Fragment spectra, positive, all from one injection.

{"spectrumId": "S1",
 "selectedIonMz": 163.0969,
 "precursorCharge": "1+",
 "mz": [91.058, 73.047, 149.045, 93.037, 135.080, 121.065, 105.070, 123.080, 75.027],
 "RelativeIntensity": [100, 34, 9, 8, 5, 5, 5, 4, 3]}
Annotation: Unknown. Retention 0.2 min.

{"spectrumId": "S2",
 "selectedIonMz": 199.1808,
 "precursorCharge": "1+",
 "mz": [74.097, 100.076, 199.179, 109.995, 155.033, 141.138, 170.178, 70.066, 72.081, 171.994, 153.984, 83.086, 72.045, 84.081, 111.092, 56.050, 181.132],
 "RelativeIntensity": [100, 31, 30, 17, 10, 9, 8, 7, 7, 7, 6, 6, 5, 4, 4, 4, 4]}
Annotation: Tentatively 3-cyclohexyl-1,1-diethylurea, CCN(CC)C(=O)NC1CCCCC1 (C11H22N2O, [M+H]+). This scan alone may not settle the call. (p = 0.52). Retention 0.2 min.
Structure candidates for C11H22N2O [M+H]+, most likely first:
- 3-cyclohexyl-1,1-diethylurea, CCN(CC)C(=O)NC1CCCCC1, p=0.52
- something else, p=0.48
Peak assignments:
- 70.066 C4H8N+
- 72.045 C3H6NO+
- 72.081 C4H10N+
- 74.097 C4H12N+
- 83.086 C6H11+
- 84.081 C5H10N+
- 100.076 C5H10NO+
- 111.092 C6H11N2+
- 141.138 C8H17N2+
- 199.179 precursor

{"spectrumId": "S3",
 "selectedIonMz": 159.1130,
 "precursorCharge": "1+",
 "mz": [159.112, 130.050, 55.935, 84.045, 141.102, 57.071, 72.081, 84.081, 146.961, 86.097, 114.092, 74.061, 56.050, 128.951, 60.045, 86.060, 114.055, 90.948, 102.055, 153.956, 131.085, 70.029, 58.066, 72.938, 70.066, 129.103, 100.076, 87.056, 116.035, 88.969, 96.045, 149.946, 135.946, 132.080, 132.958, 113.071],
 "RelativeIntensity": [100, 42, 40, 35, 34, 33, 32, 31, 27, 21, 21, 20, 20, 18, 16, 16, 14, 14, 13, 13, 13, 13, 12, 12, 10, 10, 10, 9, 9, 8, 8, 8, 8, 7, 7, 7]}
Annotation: Composition C7H15N2O2+; not identified further. Another ion of the same compound would help confirm this. (p = 0.94). Retention 0.2 min.
Peak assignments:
- 56.050 C3H6N+
- 57.071 C4H9+
- 58.066 C3H8N+
- 60.045 C2H6NO+
- 70.029 C3H4NO+
- 70.066 C4H8N+
- 72.081 C4H10N+
- 74.061 C3H8NO+
- 84.045 C4H6NO+
- 84.081 C5H10N+
- 86.060 C4H8NO+
- 86.097 C5H12N+
- 87.056 C3H7N2O+
- 96.045 C5H6NO+
- 100.076 C5H10NO+
- 102.055 C4H8NO2+
- 113.071 C5H9N2O+
- 114.055 C5H8NO2+
- 114.092 C6H12NO+
- 129.103 C6H13N2O+
- 141.102 C7H13N2O+
- 159.112 precursor

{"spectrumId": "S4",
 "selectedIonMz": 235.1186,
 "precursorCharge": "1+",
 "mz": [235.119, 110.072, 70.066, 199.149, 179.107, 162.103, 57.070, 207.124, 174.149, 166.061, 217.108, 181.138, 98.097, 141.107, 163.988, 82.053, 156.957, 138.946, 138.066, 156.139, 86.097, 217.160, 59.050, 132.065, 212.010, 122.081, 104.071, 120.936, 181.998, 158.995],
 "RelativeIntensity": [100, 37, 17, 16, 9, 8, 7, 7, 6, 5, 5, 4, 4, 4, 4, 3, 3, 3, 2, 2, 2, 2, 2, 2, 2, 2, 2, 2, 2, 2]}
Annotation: Likely Cyclo(his-pro), O=C1C(Cc2cnc[nH]2)N=C(O)C2CCCN12 (C11H14N4O2, [M+H]+). (p = 0.75). Retention 0.3 min.
Structure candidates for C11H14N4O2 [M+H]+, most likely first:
- Cyclo(his-pro), O=C1C(Cc2cnc[nH]2)N=C(O)C2CCCN12, p=0.75
- C=CCC1NC(=O)C(Cc2cnc[nH]2)NC1=O (in silico), p=0.04
- something else, p=0.21
Peak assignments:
- 57.070 C4H9+
- 59.050 C3H7O+
- 70.066 C4H8N+ pyrrolinium (proline/pyrrolidine immonium)
- 86.097 C5H12N+
- 98.097 C6H12N+
- 104.071 C4H10NO2+
- 110.072 C5H8N3+ histidine immonium
- 138.066 C6H8N3O+
- 162.103 C9H12N3+
- 166.061 C7H8N3O2+
- 207.124 C10H15N4O+
- 217.108 C11H13N4O+
- 235.119 precursor

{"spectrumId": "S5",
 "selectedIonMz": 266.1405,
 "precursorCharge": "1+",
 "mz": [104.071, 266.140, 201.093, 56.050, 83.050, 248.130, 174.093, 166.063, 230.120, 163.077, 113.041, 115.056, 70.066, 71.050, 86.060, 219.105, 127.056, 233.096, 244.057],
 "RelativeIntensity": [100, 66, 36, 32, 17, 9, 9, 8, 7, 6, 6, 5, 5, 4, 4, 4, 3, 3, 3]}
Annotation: Small ions: 104.071 C4H10NO2+, 83.050 C5H7O+. Retention 0.3 min.

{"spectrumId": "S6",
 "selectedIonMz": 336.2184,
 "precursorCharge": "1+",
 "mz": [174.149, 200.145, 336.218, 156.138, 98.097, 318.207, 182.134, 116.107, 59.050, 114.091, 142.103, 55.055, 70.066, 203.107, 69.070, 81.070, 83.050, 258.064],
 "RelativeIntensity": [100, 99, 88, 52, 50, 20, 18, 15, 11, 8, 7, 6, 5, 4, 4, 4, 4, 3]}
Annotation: Small ions: 174.149 C9H20NO2+, 156.138 C9H18NO+, 116.107 C6H14NO+, 114.091 C6H12NO+, 98.097 C6H12N+, 59.050 C3H7O+, 55.055 C4H7+. Retention 0.3 min.

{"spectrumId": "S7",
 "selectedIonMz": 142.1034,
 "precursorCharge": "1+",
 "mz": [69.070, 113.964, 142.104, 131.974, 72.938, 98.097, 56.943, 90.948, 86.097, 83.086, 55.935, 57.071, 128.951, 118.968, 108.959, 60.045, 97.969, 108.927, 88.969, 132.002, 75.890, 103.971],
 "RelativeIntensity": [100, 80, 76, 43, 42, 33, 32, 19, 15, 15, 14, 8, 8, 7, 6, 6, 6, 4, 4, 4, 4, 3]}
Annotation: No confident match or formula. Retention 0.4 min.

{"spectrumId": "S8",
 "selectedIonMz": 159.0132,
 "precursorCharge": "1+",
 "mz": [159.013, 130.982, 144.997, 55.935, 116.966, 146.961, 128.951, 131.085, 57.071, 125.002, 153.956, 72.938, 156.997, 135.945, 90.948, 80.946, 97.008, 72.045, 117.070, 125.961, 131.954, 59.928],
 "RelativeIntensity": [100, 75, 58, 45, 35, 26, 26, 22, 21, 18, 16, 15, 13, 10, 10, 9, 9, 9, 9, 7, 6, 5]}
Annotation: Reads as inorganic or metal-containing ion. (p = 0.80). Retention 0.4 min.

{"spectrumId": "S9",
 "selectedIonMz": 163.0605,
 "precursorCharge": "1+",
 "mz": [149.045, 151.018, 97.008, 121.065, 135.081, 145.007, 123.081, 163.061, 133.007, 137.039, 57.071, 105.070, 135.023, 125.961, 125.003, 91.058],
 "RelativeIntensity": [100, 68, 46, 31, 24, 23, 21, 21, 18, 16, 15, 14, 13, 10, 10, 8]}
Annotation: Likely aluminium adduct ion: AlC5H14NOS+. (p = 0.78). Retention 0.4 min.

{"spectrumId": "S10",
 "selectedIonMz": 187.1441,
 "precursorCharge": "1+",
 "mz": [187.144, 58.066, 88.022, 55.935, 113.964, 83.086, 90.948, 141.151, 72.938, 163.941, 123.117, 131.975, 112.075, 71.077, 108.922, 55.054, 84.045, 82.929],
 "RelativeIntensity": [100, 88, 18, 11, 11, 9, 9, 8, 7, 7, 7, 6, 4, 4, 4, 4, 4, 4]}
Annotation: Ion formula probably C9H19N2O2+. (p = 0.59). Retention 0.5 min.
Structure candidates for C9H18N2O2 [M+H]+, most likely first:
- 2,2,6,6-tetramethyl-4-nitropiperidine, CC1(C)CC([N+](=O)[O-])CC(C)(C)N1, p=0.34
- something else, p=0.66
Peak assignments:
- 55.054 C4H7+
- 58.066 C3H8N+
- 83.086 C6H11+
- 84.045 C4H6NO+
- 112.075 C6H10NO+
- 187.144 precursor

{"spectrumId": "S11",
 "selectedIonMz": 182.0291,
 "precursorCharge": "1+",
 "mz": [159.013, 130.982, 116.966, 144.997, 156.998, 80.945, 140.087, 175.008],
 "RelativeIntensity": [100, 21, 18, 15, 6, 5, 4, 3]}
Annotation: Reads as inorganic or metal-containing ion. This scan alone may not settle the call. (p = 0.78). Retention 0.5 min.

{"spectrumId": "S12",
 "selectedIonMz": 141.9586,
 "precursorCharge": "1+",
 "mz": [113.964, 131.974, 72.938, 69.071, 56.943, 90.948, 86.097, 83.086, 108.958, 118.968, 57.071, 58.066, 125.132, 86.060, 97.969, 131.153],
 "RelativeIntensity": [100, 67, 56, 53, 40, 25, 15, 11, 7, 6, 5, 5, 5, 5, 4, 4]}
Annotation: Reads as inorganic or metal-containing ion. (p = 0.80). Retention 0.5 min.

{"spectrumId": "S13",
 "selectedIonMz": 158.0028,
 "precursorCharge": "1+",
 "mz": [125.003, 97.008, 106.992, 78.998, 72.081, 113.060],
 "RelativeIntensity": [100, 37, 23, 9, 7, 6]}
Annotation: No confident match or formula. Retention 0.5 min.

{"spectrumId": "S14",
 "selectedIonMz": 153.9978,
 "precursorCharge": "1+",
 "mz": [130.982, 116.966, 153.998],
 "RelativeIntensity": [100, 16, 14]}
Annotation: Reads as inorganic or metal-containing ion. (p = 0.80). Retention 0.6 min.

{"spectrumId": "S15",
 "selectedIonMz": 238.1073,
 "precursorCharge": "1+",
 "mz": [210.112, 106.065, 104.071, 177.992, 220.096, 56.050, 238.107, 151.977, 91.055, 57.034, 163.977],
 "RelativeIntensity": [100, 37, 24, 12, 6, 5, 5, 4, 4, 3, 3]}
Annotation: Ion C12H16NO4+, likely [M+H]+ of C12H15NO4; structure open. (p = 0.83). Retention 0.6 min.
Peak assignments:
- 56.050 C3H6N+
- 104.071 C4H10NO2+
- 106.065 C7H8N+
- 210.112 C11H16NO3+
- 220.096 C12H14NO3+
- 238.107 precursor

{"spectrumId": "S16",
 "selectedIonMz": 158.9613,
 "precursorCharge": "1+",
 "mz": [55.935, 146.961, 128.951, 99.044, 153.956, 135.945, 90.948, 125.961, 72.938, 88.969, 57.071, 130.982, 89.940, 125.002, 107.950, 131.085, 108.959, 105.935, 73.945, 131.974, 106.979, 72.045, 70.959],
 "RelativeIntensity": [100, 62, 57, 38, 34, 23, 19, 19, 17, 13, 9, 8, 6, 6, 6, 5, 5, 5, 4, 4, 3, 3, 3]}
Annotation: Reads as inorganic or metal-containing ion. (p = 0.80). Retention 0.7 min.

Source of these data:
Source: Escherichia coli
MS platform: Q Exactive HF
Sample: strain: BW25113; extract: ethyl acetate, resuspended in 50% methanol; genotype: wild type; treatment: no protein control; material: cell extract
Title: V28 4 Cell Extracts of Synechococcus delta cutA and E. coli BW25113 WT after incubation with E. coli CutA
Keywords: Pulldown, CutA
